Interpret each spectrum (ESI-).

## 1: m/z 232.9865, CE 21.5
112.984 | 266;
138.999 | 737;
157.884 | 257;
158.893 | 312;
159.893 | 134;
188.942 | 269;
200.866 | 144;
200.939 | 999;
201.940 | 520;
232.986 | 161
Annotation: Likely inorganic or metal-containing ion. The spectrum may be mixed. Eluted at 2233 s.

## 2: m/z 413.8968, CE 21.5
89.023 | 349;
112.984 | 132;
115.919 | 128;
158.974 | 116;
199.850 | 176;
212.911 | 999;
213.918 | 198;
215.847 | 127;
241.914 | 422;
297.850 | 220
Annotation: Likely inorganic or metal-containing ion. Eluted at 2233 s.

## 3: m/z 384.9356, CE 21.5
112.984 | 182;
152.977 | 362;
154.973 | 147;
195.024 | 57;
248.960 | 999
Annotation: Likely inorganic or metal-containing ion. Eluted at 2234 s.

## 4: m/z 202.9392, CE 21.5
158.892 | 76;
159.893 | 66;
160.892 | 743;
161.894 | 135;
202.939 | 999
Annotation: Likely inorganic or metal-containing ion. Eluted at 2235 s.

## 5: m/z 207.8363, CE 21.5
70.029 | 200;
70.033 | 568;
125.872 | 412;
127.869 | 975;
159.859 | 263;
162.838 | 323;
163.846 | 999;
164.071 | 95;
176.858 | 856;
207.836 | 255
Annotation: Likely inorganic or metal-containing ion. The spectrum may be mixed. Eluted at 2235 s.

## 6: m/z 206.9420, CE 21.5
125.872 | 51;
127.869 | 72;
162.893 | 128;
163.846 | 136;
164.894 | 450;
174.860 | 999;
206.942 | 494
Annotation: Likely inorganic or metal-containing ion. The spectrum may be mixed. Eluted at 2237 s.

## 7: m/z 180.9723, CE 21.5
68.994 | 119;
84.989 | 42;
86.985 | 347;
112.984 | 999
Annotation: Likely inorganic or metal-containing ion. Eluted at 2237 s.

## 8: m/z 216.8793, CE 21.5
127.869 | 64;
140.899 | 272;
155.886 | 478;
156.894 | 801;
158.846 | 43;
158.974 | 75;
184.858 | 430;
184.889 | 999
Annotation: Likely inorganic or metal-containing ion. Eluted at 2238 s.

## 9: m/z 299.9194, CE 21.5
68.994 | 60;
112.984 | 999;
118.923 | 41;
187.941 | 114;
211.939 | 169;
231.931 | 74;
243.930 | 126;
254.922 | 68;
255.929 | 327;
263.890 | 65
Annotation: Likely inorganic or metal-containing ion. Eluted at 2239 s.

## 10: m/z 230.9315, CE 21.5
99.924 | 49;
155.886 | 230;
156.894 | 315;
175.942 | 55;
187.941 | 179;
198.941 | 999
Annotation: Likely inorganic or metal-containing ion. Eluted at 2239 s.

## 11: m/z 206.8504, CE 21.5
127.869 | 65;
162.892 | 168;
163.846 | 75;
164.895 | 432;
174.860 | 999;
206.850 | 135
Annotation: Likely inorganic or metal-containing ion. The spectrum may be mixed. Eluted at 2240 s.

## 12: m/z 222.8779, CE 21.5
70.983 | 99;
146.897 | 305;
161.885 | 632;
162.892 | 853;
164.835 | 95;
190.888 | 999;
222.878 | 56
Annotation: Likely inorganic or metal-containing ion. Eluted at 2241 s.

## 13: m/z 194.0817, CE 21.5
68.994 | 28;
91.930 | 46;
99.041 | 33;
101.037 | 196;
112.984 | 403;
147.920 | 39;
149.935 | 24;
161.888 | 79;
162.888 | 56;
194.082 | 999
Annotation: Likely inorganic or metal-containing ion. A better scan would help confirm this. Eluted at 2241 s.

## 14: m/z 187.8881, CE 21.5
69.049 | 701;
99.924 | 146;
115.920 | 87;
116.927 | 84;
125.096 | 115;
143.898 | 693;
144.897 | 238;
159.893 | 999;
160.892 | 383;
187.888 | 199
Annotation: Likely inorganic or metal-containing ion. Eluted at 2242 s.

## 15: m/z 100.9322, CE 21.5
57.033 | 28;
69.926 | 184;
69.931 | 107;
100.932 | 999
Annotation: Likely inorganic or metal-containing ion. Eluted at 2242 s.

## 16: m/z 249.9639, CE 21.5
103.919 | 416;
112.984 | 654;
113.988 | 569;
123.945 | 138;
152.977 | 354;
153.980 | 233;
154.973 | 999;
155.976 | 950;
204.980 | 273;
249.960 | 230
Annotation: Likely inorganic or metal-containing ion. The spectrum may be mixed. Eluted at 2242 s.

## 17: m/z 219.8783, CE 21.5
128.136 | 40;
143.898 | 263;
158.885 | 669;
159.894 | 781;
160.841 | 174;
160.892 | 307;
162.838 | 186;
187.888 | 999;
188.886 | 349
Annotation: Likely inorganic or metal-containing ion. Eluted at 2243 s.

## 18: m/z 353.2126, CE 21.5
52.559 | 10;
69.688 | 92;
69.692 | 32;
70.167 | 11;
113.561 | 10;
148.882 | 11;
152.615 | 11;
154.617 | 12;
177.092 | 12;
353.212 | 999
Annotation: Tentative composition C23H29O3-. A better scan would help confirm this. Eluted at 2243 s.

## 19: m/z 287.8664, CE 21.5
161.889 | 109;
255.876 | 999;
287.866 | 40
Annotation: Likely inorganic or metal-containing ion. A better scan would help confirm this. Eluted at 2243 s.

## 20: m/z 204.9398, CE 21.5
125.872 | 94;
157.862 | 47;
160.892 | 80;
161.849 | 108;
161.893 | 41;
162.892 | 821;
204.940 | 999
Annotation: Likely inorganic or metal-containing ion. Eluted at 2244 s.

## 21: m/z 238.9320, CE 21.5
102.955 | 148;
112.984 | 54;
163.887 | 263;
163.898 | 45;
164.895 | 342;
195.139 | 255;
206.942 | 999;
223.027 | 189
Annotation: Likely inorganic or metal-containing ion. Eluted at 2244 s.

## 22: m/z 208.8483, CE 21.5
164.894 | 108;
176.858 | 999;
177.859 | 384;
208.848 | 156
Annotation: Likely inorganic or metal-containing ion. Eluted at 2245 s.

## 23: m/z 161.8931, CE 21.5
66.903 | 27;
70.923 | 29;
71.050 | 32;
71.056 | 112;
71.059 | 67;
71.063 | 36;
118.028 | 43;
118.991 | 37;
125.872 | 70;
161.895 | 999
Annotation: Likely inorganic or metal-containing ion. A better scan would help confirm this. The spectrum may be mixed. Eluted at 2245 s.

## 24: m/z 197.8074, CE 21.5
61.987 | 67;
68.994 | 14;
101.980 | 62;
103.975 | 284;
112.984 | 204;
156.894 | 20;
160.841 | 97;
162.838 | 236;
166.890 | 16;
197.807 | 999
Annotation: Likely inorganic or metal-containing ion. Eluted at 2245 s.

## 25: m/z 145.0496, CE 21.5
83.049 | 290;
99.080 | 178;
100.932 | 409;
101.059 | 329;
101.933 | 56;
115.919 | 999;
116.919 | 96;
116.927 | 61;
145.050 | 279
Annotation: Likely inorganic or metal-containing ion. A better scan would help confirm this. The spectrum may be mixed. Eluted at 2246 s.

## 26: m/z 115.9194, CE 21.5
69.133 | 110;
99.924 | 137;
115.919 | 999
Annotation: Likely inorganic or metal-containing ion. A better scan would help confirm this. Eluted at 2247 s.

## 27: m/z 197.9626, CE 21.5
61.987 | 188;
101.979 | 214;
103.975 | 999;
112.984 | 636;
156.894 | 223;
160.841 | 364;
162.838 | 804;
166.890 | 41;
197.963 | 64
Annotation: Likely inorganic or metal-containing ion. The spectrum may be mixed. Eluted at 2247 s.

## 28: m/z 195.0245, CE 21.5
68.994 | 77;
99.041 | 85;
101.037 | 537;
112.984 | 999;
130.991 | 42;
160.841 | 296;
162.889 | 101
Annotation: Likely inorganic or metal-containing ion. Eluted at 2247 s.

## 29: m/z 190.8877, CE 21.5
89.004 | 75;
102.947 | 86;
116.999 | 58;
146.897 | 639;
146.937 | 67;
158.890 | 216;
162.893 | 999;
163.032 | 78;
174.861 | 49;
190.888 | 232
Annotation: Likely inorganic or metal-containing ion. Eluted at 2248 s.

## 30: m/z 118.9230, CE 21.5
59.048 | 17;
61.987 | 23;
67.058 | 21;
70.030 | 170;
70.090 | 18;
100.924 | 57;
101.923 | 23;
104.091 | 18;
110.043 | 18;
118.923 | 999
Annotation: Likely inorganic or metal-containing ion. A better scan would help confirm this. The spectrum may be mixed. Eluted at 2248 s.

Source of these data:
Organism: Solanum lycopersicum
Acquired on: Thermo Q Exactive Plus Orbitrap
Sample: material: roots; treatment: control (no waterlogging); method: C30 reversed phase, negative mode; extract: isopropanol/chloroform/methanol lipid extraction; strain: Moneymaker; chromatography: Reversed phase; Thermo Accucore C30 (150 x 2.1mm,2.6um)
Study: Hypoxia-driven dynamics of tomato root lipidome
